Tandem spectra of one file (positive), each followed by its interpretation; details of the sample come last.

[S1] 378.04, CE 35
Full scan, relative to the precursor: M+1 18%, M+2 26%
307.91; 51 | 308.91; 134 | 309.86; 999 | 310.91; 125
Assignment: Tentative composition C15H17Cl3N3O2+. The selected precursor is its M+2 isotope peak. RT 42.0 min.

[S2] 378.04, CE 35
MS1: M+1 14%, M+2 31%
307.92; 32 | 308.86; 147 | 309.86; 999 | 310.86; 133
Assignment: Tentative composition C15H17Cl3N3O2+. The selected precursor is its M+2 isotope peak. RT 42.3 min.

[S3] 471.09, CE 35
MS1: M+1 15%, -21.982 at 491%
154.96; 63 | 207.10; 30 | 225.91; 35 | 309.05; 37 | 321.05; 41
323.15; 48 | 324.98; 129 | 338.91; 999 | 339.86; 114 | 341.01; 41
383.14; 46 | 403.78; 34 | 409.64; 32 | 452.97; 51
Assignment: The ion is C21H20NaO11+. This ion alone may not settle the call. RT 41.4 min.

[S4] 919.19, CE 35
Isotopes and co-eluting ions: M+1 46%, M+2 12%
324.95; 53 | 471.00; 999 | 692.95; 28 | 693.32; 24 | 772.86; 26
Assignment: Likely quercitrin, CC1OC(Oc2c(-c3ccc(O)c(O)c3)oc3cc(O)cc(O)c3c2=O)C(O)C(O)C1O or a close isomer (C21H20O11, [2M+Na]+). This ion alone may not settle the call. RT 40.9 min.

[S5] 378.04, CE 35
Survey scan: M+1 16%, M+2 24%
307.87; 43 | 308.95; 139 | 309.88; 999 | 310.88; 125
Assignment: Tentative composition C15H17Cl3N3O2+. The selected precursor is its M+2 isotope peak. RT 40.8 min.

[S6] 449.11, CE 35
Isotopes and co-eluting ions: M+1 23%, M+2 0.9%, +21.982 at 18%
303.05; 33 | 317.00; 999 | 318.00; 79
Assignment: The ion is C21H21O11+. This scan alone may not settle the call. RT 41.4 min.

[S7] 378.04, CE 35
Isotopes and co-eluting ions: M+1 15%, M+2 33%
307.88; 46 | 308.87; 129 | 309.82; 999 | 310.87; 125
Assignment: Tentative composition C15H17Cl3N3O2+. The selected precursor is its M+2 isotope peak. RT 41.7 min.

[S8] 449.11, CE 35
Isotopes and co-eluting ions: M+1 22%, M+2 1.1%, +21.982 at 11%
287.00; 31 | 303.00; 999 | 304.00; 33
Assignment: The ion is C21H21O11+. This scan alone may not settle the call. RT 40.9 min.

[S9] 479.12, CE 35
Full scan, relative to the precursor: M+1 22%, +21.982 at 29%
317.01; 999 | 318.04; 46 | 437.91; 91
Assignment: Tentative composition C22H23O12+. This spectrum alone may not be enough to confirm it. RT 40.9 min.

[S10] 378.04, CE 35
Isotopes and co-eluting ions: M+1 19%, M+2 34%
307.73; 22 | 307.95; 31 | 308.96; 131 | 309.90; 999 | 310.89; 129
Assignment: Tentative composition C15H17Cl3N3O2+. The selected precursor is its M+2 isotope peak. RT 40.9 min.

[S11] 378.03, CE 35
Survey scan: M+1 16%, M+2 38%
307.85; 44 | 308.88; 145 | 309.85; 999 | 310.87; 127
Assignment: Tentative composition C15H17Cl3N3O2+. The selected precursor is its M+2 isotope peak. RT 43.0 min.

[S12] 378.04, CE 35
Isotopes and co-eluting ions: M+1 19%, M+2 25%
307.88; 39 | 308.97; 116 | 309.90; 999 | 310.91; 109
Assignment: Tentative composition C15H17Cl3N3O2+. The selected precursor is its M+2 isotope peak. RT 41.5 min.

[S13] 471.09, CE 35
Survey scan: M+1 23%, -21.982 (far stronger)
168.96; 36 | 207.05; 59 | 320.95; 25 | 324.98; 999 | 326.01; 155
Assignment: Likely quercitrin, CC1OC(Oc2c(-c3ccc(O)c(O)c3)oc3cc(O)cc(O)c3c2=O)C(O)C(O)C1O or a close isomer (C21H20O11, [M+Na]+). This ion alone may not settle the call. RT 41.2 min.

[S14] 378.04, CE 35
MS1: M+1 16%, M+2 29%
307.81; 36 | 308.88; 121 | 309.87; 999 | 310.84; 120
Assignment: Tentative composition C15H17Cl3N3O2+. The selected precursor is its M+2 isotope peak. RT 43.4 min.

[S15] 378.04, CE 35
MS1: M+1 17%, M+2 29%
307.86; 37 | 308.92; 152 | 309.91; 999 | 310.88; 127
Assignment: Tentative composition C15H17Cl3N3O2+. The selected precursor is its M+2 isotope peak. RT 41.9 min.

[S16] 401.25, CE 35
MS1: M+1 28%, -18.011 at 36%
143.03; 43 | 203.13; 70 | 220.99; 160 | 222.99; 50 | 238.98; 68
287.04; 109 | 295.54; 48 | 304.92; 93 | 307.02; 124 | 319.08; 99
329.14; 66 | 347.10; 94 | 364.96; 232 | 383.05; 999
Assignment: Tentative composition C21H37O7+. This spectrum alone may not be enough to confirm it. RT 42.8 min.

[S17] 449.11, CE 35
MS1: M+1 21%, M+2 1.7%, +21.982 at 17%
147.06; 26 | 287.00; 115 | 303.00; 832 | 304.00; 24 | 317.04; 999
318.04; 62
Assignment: The ion is C21H21O11+. This scan alone may not settle the call. RT 41.3 min.

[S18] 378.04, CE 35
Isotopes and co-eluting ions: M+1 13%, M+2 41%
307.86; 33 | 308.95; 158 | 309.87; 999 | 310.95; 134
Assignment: Tentative composition C15H17Cl3N3O2+. The selected precursor is its M+2 isotope peak. RT 42.9 min.

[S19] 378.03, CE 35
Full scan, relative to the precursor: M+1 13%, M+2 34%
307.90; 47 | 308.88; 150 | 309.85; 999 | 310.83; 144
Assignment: Tentative composition C15H17Cl3N3O2+. The selected precursor is its M+2 isotope peak. RT 43.2 min.

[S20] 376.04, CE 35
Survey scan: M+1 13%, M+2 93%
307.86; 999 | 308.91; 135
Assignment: Tentative composition C15H17Cl3N3O2+. This scan alone may not settle the call. RT 41.9 min.

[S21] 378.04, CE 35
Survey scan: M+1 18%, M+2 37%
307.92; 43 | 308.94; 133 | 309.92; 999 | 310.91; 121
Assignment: Tentative composition C15H17Cl3N3O2+. The selected precursor is its M+2 isotope peak. RT 43.3 min.

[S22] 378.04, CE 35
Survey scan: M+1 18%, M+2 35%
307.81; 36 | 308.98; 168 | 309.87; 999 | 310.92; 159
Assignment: Tentative composition C15H17Cl3N3O2+. The selected precursor is its M+2 isotope peak. RT 41.8 min.

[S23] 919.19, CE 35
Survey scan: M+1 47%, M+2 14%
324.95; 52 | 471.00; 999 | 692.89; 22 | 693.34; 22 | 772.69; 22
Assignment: Likely quercitrin, CC1OC(Oc2c(-c3ccc(O)c(O)c3)oc3cc(O)cc(O)c3c2=O)C(O)C(O)C1O or a close isomer (C21H20O11, [2M+Na]+). This ion alone may not settle the call. RT 41.1 min.

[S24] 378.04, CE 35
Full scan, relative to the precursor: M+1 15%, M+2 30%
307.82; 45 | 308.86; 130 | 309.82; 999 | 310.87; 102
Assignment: Tentative composition C15H17Cl3N3O2+. The selected precursor is its M+2 isotope peak. RT 42.1 min.

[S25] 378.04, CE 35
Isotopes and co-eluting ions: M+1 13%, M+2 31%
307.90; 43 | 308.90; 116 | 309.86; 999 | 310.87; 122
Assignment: Tentative composition C15H17Cl3N3O2+. The selected precursor is its M+2 isotope peak. RT 42.8 min.

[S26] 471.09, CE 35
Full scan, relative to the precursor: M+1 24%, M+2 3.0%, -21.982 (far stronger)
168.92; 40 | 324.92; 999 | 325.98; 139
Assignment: The ion is C21H20NaO11+. This ion alone may not settle the call. RT 41.0 min.

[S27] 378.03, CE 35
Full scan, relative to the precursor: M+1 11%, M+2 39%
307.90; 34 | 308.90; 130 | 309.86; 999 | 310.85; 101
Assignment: Tentative composition C15H17Cl3N3O2+. The selected precursor is its M+2 isotope peak. RT 42.5 min.

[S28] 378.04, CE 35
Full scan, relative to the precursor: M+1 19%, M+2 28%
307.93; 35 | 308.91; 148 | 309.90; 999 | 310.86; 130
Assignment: Tentative composition C15H17Cl3N3O2+. The selected precursor is its M+2 isotope peak. RT 43.6 min.

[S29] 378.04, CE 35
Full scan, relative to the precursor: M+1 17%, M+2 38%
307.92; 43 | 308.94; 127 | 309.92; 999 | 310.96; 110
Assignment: Tentative composition C15H17Cl3N3O2+. The selected precursor is its M+2 isotope peak. RT 43.5 min.

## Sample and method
Source given for the study: Lotus japonicus
MS platform: LTQ-FT (Thermo Fisher Scientific)
Sample: ecotype: B-129; tissue: stem; organism: Lotus japonicus
Title: Metabolic profiling of flavonoids in Lotus japonicus
